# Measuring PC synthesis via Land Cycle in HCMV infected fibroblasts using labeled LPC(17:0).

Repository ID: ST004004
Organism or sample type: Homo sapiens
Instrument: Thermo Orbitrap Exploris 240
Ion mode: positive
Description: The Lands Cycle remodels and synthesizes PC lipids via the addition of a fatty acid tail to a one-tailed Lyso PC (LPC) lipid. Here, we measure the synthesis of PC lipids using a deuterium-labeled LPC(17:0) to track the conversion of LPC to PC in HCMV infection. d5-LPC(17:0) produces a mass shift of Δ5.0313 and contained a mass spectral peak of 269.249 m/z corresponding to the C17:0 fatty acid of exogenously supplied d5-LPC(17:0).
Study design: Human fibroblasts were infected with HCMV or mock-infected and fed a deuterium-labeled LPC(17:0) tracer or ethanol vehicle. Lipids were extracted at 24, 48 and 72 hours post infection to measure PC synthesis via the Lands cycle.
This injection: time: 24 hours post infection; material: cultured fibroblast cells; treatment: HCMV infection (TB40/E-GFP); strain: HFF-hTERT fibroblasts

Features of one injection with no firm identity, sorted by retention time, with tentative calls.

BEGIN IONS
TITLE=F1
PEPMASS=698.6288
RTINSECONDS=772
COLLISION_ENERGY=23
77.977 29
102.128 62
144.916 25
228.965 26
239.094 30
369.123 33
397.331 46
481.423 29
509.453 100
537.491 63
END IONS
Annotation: Tentative composition C42H84NO6+.

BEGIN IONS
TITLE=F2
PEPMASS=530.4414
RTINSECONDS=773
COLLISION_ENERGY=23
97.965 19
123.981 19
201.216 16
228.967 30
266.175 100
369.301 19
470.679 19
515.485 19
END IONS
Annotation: Tentative composition C30H60NO6+. Much of the strong signal is not assigned to this ion.

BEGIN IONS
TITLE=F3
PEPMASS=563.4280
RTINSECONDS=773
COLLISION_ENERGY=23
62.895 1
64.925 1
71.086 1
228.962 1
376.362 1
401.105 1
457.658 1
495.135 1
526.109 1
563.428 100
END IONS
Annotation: Tentative composition C32H60NaO6+. Another ion of the same compound would help confirm this.

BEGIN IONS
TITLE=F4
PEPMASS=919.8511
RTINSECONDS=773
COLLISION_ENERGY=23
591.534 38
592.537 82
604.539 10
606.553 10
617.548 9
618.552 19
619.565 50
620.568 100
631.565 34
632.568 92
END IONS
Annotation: Ion formula C58H112NO6+; adduct and structure open. The selected precursor is its M+1 isotope peak.

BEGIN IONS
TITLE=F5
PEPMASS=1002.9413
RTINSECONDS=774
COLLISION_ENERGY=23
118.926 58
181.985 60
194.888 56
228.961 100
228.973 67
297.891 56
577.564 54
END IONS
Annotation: Tentative composition C64H124NO6+. Much of the strong signal is not assigned to this ion.

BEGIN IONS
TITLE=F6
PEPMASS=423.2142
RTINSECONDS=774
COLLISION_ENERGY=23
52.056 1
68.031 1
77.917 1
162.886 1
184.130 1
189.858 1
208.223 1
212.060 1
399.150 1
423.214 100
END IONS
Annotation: Tentative composition C24H32NaO5+. Another ion of the same compound would help confirm this.

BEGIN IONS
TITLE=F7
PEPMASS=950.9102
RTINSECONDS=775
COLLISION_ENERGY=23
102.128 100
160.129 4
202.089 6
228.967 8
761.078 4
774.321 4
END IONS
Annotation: Tentative composition C60H120NO6+. (p = 0.74)

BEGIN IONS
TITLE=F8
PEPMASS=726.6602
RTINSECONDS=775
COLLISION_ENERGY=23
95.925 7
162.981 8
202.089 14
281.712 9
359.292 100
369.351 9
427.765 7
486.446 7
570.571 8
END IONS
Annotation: Ion formula C44H88NO6+; adduct and structure open. This scan alone may not settle the call.

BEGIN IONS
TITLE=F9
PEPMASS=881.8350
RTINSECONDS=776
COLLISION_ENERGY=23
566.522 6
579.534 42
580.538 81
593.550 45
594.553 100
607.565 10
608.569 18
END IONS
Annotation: Ion formula C55H110NO6+; adduct and structure open. The selected precursor is its M+1 isotope peak.

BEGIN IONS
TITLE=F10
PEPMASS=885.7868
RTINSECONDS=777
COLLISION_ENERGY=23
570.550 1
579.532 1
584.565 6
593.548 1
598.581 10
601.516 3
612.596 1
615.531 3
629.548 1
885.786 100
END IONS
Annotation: Ion formula C55H106NaO6+; adduct and structure open.

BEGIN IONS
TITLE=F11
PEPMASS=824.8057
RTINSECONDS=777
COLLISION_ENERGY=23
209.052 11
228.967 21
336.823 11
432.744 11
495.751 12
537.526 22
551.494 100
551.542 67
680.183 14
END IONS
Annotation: Ion formula C52H106NO5+; adduct and structure open. Much of the strong signal is not assigned to this ion.

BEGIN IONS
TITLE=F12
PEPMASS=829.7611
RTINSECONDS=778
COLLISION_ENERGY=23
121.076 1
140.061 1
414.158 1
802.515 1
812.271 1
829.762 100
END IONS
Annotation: Ion formula C52H102NaO5+; adduct and structure open. Another ion of the same compound would help confirm this.

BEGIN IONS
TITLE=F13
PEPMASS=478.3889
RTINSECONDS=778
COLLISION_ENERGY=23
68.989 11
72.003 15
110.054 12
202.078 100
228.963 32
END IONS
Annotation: Tentative composition C29H52NO4+.

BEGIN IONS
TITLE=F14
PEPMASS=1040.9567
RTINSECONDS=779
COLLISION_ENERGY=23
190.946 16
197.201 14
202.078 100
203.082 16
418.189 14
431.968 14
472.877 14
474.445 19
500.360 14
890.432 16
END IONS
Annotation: Tentative composition C67H126NO6+.

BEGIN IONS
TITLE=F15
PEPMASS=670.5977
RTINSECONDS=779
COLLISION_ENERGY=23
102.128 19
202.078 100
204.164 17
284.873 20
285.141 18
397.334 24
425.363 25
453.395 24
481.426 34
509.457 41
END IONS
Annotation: Ion formula C40H80NO6+; adduct and structure open.

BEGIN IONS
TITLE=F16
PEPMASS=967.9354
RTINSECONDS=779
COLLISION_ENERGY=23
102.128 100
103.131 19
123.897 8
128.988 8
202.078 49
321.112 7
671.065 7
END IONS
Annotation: Tentative composition C60H123N2O6+. Another ion of the same compound would help confirm this. (p = 0.83).
Peak formulas, by exact mass: 102.128: C6H16N+

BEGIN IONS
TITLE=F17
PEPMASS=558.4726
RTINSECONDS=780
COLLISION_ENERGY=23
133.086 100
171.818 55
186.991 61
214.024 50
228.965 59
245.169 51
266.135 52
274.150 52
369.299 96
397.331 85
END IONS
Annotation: Tentative composition C32H64NO6+.

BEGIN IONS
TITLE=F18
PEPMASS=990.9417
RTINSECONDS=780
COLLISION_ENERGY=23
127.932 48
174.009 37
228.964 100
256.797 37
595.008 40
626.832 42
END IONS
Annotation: Tentative composition C63H124NO6+. This scan alone may not settle the call. Much of the strong signal is not assigned to this ion.

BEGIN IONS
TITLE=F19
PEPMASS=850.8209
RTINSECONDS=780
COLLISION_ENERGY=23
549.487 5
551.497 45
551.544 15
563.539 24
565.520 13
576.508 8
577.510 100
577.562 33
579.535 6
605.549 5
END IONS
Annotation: Tentative composition C54H108NO5+. Much of the strong signal is not assigned to this ion.

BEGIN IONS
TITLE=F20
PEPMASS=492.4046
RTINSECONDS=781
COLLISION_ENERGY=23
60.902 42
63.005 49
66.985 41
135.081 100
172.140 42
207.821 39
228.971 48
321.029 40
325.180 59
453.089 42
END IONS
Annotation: Tentative composition C30H54NO4+. This scan alone may not settle the call. Much of the strong signal is not assigned to this ion.

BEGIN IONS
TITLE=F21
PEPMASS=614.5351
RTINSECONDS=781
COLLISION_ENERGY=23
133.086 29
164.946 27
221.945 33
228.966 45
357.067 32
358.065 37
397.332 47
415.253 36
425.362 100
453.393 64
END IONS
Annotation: Likely formula C36H68O6 ([M+NH4]+, ion C36H72NO6+). Much of the strong signal is not assigned to this ion.

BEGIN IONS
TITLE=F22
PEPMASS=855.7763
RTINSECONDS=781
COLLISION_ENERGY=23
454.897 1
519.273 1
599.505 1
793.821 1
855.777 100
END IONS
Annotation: Tentative composition C54H104NaO5+. Another ion of the same compound would help confirm this.

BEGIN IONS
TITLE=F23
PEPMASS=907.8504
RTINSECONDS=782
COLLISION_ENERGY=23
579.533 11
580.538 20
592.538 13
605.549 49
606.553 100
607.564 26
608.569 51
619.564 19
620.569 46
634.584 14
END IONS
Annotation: Ion formula C57H112NO6+; adduct and structure open. The selected precursor is its M+1 isotope peak.

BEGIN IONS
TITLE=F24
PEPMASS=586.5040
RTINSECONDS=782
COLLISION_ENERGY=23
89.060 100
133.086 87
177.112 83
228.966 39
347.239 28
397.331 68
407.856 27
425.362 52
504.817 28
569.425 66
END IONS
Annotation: Tentative composition C34H68NO6+.
Peak formulas, by exact mass: 425.362: C26H49O4+; 397.331: C24H45O4+

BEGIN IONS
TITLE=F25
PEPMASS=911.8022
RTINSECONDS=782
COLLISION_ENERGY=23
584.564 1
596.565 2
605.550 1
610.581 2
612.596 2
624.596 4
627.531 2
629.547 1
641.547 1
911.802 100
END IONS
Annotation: Tentative composition C57H108NaO6+.

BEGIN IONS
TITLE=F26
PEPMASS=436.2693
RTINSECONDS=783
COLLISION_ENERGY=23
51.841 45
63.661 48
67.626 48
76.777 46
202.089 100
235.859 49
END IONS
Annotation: Tentative composition C24H38NO6+. This scan alone may not settle the call. Much of the strong signal is not assigned to this ion.

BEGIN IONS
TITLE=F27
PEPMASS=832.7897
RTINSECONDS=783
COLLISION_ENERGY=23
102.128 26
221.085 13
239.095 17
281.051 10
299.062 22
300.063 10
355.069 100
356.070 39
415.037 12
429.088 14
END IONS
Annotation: No annotation.

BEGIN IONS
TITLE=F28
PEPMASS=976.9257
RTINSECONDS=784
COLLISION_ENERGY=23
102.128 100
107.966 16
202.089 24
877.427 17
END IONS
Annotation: Tentative composition C62H122NO6+. (p = 0.82)

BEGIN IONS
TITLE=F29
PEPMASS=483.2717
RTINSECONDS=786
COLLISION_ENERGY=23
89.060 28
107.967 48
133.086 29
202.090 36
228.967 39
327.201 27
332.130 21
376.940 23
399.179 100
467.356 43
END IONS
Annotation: Not annotated.

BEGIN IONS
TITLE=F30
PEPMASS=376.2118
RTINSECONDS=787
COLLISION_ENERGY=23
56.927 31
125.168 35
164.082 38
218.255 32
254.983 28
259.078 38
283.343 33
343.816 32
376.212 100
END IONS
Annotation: Tentative composition C21H30NO5+. This scan alone may not settle the call. Much of the strong signal is not assigned to this ion.

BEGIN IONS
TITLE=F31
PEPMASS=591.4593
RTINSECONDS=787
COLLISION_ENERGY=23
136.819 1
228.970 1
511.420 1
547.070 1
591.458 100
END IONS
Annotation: Ion formula C34H64NaO6+; adduct and structure open. Another ion of the same compound would help confirm this.

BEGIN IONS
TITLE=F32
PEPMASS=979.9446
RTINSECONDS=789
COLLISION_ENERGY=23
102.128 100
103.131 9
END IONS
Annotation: Tentative composition C62H124NO6+. The selected precursor is its M+1 isotope peak. (p = 0.72)

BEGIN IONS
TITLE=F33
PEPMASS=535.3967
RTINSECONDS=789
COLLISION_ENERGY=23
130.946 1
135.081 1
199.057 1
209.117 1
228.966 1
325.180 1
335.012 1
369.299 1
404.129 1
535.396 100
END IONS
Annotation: Tentative composition C30H56NaO6+. Another ion of the same compound would help confirm this.

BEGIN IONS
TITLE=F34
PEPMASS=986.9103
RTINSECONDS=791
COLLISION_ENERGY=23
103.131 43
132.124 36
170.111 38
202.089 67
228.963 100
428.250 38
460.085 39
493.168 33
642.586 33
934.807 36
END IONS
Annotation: Tentative composition C63H120NO6+. Much of the strong signal is not assigned to this ion.
